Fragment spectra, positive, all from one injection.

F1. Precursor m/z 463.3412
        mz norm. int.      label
   113.023     100.00  C5H5O3+
   203.019      98.63
   157.013      79.79  C6H5O5+
   463.340      69.29 C28H47O5+ precursor
    57.070      55.62    C4H9+
   139.003      52.88
    89.060      38.72
   185.008      38.18
   259.081      34.01
    71.086      30.96   C5H11+
    69.070      30.93    C5H9+
    95.086      30.52   C7H11+
    81.070      30.20    C6H9+
   175.024      25.32
    97.065      20.98   C6H9O+
   107.086      20.47   C8H11+
   133.086      19.84
   109.101      18.84   C8H13+
Annotation?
Ion formula probably C28H47O5+. Eluted at 5.1 min.

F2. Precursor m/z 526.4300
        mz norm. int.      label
    89.060     100.00
   299.257      85.30
    87.044      72.46  C4H7O2+
   133.086      50.88
    71.086      46.26   C5H11+
    57.070      40.60    C4H9+
    99.044      37.55  C5H7O2+
   193.122      32.37 C12H17O2+
    59.050      30.76   C3H7O+
    95.086      30.22   C7H11+
    85.101      26.00   C6H13+
   133.101      24.44  C10H13+
    81.070      23.63    C6H9+
    97.101      22.77   C7H13+
   211.132      21.17 C12H19O3+
   101.060      20.72  C5H9O2+
    83.086      18.82   C6H11+
    85.065      18.38   C5H9O+
Which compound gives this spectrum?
Likely formula C27H56O8 ([M+NH4]+, ion C27H60NO8+). This scan alone may not settle the call. Eluted at 5.0 min.
Possible structures for C27H56O8 [M+NH4]+ (probability): CCCCCCCCCCCCCOCCOCCOCCOCCOCCOCCOCCO: 0.49 | CC(C)CCCCCCCCCCOCCOCCOCCOCCOCCOCCOCCO: 0.03 | none of these: 0.48

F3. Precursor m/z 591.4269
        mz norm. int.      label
   411.362     100.00 C29H47O+
   412.365      28.81
    81.070      14.88    C6H9+
   429.373       5.91 C29H49O2+
    89.060       4.83
    95.085       4.06   C7H11+
   157.101       3.01
    71.086       2.80
    57.070       2.75
   107.049       2.56
   133.086       2.53
   109.101       2.45
   107.086       2.14
    85.101       2.10
    85.028       2.09
What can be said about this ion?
Likely formula C35H58O7 ([M+H]+, ion C35H59O7+). Eluted at 5.0 min.
Possible structures for C35H58O7 [M+H]+ (probability): CCC(CCC(C)C1CCC2C3C(=O)C=C4CC(OC5OC(CO)C(O)C(O)C5O)CCC4(C)C3CCC12C)C(C)C: 0.49 | none of these: 0.51

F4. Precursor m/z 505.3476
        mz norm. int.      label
   505.350     100.00 C28H50NaO6+ precursor
   101.060      10.03  C5H9O2+
    59.050       6.35   C3H7O+
    87.044       5.66  C4H7O2+
    81.070       4.93    C6H9+
    57.070       4.62    C4H9+
    95.085       4.60   C7H11+
    71.086       4.30   C5H11+
   201.113       4.24 C10H17O4+
    89.060       4.18
    93.070       3.85    C7H9+
   109.101       3.60   C8H13+
   107.086       3.38   C8H11+
    69.070       3.33    C5H9+
   121.101       3.25
    83.086       3.05   C6H11+
   133.101       2.98  C10H13+
    57.034       1.91   C3H5O+
Annotation?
Ion formula probably C28H50NaO6+. Another ion of the same compound would help confirm this. Eluted at 5.0 min.

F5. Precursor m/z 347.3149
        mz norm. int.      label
    89.060     100.00
   151.096      40.50 C6H15O4+
    57.070      35.99    C4H9+
    71.086      30.69   C5H11+
    85.101      17.60   C6H13+
    87.044      17.59  C4H7O2+
   131.070      15.21 C6H11O3+
    73.029      13.92  C3H5O2+
   133.086      11.72
    90.977      11.49
    95.086      11.07   C7H11+
    81.070      10.62    C6H9+
   209.117       5.06
   107.070       4.98 C4H11O3+
   135.117       4.63  C10H15+
    93.070       4.17    C7H9+
    69.070       3.96
   123.118       3.92
Best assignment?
[M+H]+ of C20H42O4; a weak lead is 2-[2-(2-tetradecoxyethoxy)ethoxy]ethanol, CCCCCCCCCCCCCCOCCOCCOCCO or something close to it. Class: Organooxygen compounds. Eluted at 5.0 min.
Possible structures for C20H42O4 [M+H]+ (probability): 2-[2-(2-tetradecoxyethoxy)ethoxy]ethanol, CCCCCCCCCCCCCCOCCOCCOCCO: 0.68 | none of these: 0.32

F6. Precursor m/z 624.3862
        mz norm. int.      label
   262.995     100.00 C8H8O8P+
   180.990      91.65 C4H6O6P+
   235.000      43.48 C7H8O7P+
   449.194      22.66
   319.057      21.35 C12H16O8P+
   244.984      17.90 C8H6O7P+
   237.052      17.72 C8H14O6P+
   162.979      14.95 C4H4O5P+
   219.006      14.76 C7H8O6P+
   375.120      13.90
   152.995      12.96 C3H6O5P+
   293.114       9.39 C12H22O6P+
   216.990       8.90 C7H6O6P+
   393.130       8.46
   263.998       7.50
   505.256       5.51
    57.070       5.19    C4H9+
   450.197       5.13
What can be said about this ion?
Ion formula probably C30H59NO10P+. Eluted at 5.1 min.

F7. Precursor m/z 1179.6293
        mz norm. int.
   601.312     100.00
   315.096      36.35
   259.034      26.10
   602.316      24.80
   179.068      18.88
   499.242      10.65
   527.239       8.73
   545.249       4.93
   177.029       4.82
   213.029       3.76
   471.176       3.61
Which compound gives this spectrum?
Composition C56H102NaO20P2+; not identified further. Another ion of the same compound would help confirm this. Much of the strong signal is not assigned to this ion. Eluted at 5.1 min.

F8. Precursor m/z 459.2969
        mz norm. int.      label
   199.024     100.00  C8H7O6+
   127.039      38.72  C6H7O3+
   217.034      27.25  C8H9O7+
   153.018       9.50  C7H5O4+
    57.070       8.74    C4H9+
   171.029       8.62  C7H7O5+
   200.027       8.37
   273.096       7.27 C12H17O7+
    95.086       5.93   C7H11+
    69.070       4.79    C5H9+
    81.070       4.63    C6H9+
   447.347       4.42
    81.034       4.25   C5H5O+
   109.101       4.24   C8H13+
   459.303       3.91
   121.101       3.84
    83.086       3.64
   107.086       3.40
Best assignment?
Likely formula C24H42O8 ([M+H]+, ion C24H43O8+). Class: Carboxylic acids and derivatives. This scan alone may not settle the call. Eluted at 5.1 min.
Possible structures for C24H42O8 [M+H]+ (probability): tetrabutyl butane-1,2,3,4-tetracarboxylate, CCCCOC(=O)CC(C(=O)OCCCC)C(CC(=O)OCCCC)C(=O)OCCCC: 0.30 | tetrakis(2-methylpropyl) butane-1,2,3,4-tetracarboxylate, CC(C)COC(=O)CC(C(=O)OCC(C)C)C(CC(=O)OCC(C)C)C(=O)OCC(C)C: 0.10 | tetrabutan-2-yl butane-1,2,3,4-tetracarboxylate, CCC(C)OC(=O)CC(C(=O)OC(C)CC)C(CC(=O)OC(C)CC)C(=O)OC(C)CC: 0.04 | tetratert-butyl butane-1,2,3,4-tetracarboxylate, CC(C)(C)OC(=O)CC(C(=O)OC(C)(C)C)C(CC(=O)OC(C)(C)C)C(=O)OC(C)(C)C: 0.03 | none of these: 0.53

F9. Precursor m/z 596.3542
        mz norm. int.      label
   180.990     100.00 C4H6O6P+
   262.995      54.44 C8H8O8P+
   235.000      25.24 C7H8O7P+
   152.995      21.30 C3H6O5P+
   162.979      20.36 C4H4O5P+
   237.052      16.25 C8H14O6P+
   319.057      12.04 C12H16O8P+
   449.193      11.13
    57.070      10.60    C4H9+
    89.060       9.89  C4H9O2+
   244.985       9.59 C8H6O7P+
    99.008       9.58  C4H3O3+
   293.114       7.78 C12H22O6P+
   219.006       7.56 C7H8O6P+
   447.344       5.87
   263.998       5.09
    71.086       5.00   C5H11+
   133.086       4.85 C6H13O3+
Which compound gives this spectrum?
Likely formula C28H51O10P ([M+NH4]+, ion C28H55NO10P+). Eluted at 5.1 min.
Possible structures for C28H51O10P [M+NH4]+ (probability): CCCCOC(=O)CC(C(=O)OCCCC)P(=O)(OCCCC)C(CC(=O)OCCCC)C(=O)OCCCC (in silico): 0.16 | none of these: 0.84

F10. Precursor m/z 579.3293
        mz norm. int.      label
   262.995     100.00 C8H8O8P+
   180.990      96.83 C4H6O6P+
   235.000      55.42 C7H8O7P+
   244.984      21.70 C8H6O7P+
   152.995      19.58 C3H6O5P+
   162.979      18.93 C4H4O5P+
   319.057      18.79
   219.005      17.22 C7H8O6P+
   237.052      14.28 C8H14O6P+
   216.990      10.88 C7H6O6P+
    59.050       9.12   C3H7O+
   449.193       7.61 C20H34O9P+
   375.120       7.02
   263.998       6.98
   145.005       6.93 C5H6O3P+
   191.010       6.47 C6H8O5P+
    55.018       5.77   C3H3O+
   393.131       5.63 C16H26O9P+
Annotation?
Ion formula probably C28H52O10P+. Eluted at 5.1 min.

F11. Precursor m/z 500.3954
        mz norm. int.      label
    89.060     100.00
   315.180      87.11 C16H27O6+
   121.065      85.64   C8H9O+
   133.086      68.80
   165.091      57.67 C10H13O2+
    57.070      51.42    C4H9+
    71.086      40.16   C5H11+
    85.101      30.25   C6H13+
   209.117      20.58 C12H17O3+
   316.183      13.42
   333.279      12.42
   177.112      10.24
   147.080       9.91 C10H11O+
    90.977       9.20
   483.369       9.11 C28H51O6+ (NH3 lost)
    93.070       8.91    C7H9+
   289.252       8.44
   447.347       7.89 C28H47O4+ (2 H2O + NH3 lost)
Which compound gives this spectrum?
Likely formula C28H50O6 ([M+NH4]+, ion C28H54NO6+). This scan alone may not settle the call. Eluted at 5.0 min.
Possible structures for C28H50O6 [M+NH4]+ (probability): CCCCCCCCCCCCc1ccc(OCCOCCOCCOCCOCCO)cc1: 0.13 | CCCCCCCCCC(C)(C)c1ccc(OCCOCCOCCOCCOCCO)cc1 (in silico): 0.04 | none of these: 0.83

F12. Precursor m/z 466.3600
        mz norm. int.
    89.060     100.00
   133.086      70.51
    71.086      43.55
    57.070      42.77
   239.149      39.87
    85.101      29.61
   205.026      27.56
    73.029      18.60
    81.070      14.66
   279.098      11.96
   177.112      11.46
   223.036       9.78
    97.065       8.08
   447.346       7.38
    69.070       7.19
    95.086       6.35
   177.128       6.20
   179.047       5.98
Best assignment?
By mass alone: 95.086 C7H11+, 89.060 C4H9O2+, 85.101 C6H13+, 81.070 C6H9+, 73.029 C3H5O2+, 71.086 C5H11+, 69.070 C5H9+, 57.070 C4H9+. Often a marker: 89.060 (polyethylene glycol unit); isomers are possible. Eluted at 5.0 min.

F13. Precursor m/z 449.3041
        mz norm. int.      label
   262.995     100.00
   235.000      82.81
    89.060      67.14
   180.989      64.11
    71.086      56.40   C5H11+
    57.070      39.14    C4H9+
   133.086      38.84
    95.086      32.69   C7H11+
   162.979      31.49
    81.070      30.54    C6H9+
   219.005      28.54
    85.101      28.22   C6H13+
   244.984      24.90
   447.347      23.12
   205.120      23.11 C11H18NaO2+
   152.995      20.63
    69.070      19.52    C5H9+
   109.101      19.14   C8H13+
Best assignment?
Likely formula C28H42O3 ([M+Na]+, ion C28H42NaO3+). This scan alone may not settle the call. Eluted at 5.1 min.

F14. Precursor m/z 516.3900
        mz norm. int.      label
   227.128     100.00 C12H19O4+
   245.138      92.12 C12H21O5+
    87.044      84.79  C4H7O2+
   125.096      83.48
   183.102      77.06 C10H15O3+
    97.101      75.40   C7H13+
    95.085      68.83   C7H11+
    95.049      64.71   C6H7O+
   481.351      61.19 C28H49O6+ (H2O + NH3 lost)
    81.070      60.04    C6H9+
    59.050      58.68   C3H7O+
   516.388      58.13 C28H54NO7+ precursor
   153.091      54.82 C9H13O2+
   311.257      54.17 C19H35O3+
    83.086      51.61   C6H11+
    71.086      49.67   C5H11+
    89.060      48.95
   111.080      47.44  C7H11O+
What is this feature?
Ion formula probably C28H54NO7+. Eluted at 5.0 min.

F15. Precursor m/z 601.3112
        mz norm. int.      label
   601.312     100.00 C28H51NaO10P+ precursor
   315.096      71.14 C12H21NaO6P+
   259.034      51.03 C8H13NaO6P+
   179.068      45.29 C8H12NaO3+
   499.243      19.37
   527.238      17.18 C24H41NaO9P+ (C4H10O lost)
   177.029      12.32 C4H11NaO4P+
   213.029      10.38 C7H11NaO4P+
   545.250       8.62 C24H43NaO10P+ (C4H8 lost)
   471.175       8.39 C20H33NaO9P+
   316.100       6.73
   443.181       6.62 C19H33NaO8P+
   500.249       4.97
   528.240       4.54
   215.045       4.32 C7H13NaO4P+
   369.107       4.25 C15H23NaO7P+
   287.102       4.18 C11H21NaO5P+
   241.024       3.78 C8H11NaO5P+
Annotation?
Likely formula C28H51O10P ([M+Na]+, ion C28H51NaO10P+). Eluted at 5.1 min.

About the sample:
Sample origin: Homo sapiens
Acquired on: Q Exactive
Time: day 4
Method: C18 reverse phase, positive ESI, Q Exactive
Extract: ethanol-water (9:1)
Material: oral cavity swab
Keywords: SEED, untargeted metabolomics, fecal
Accession: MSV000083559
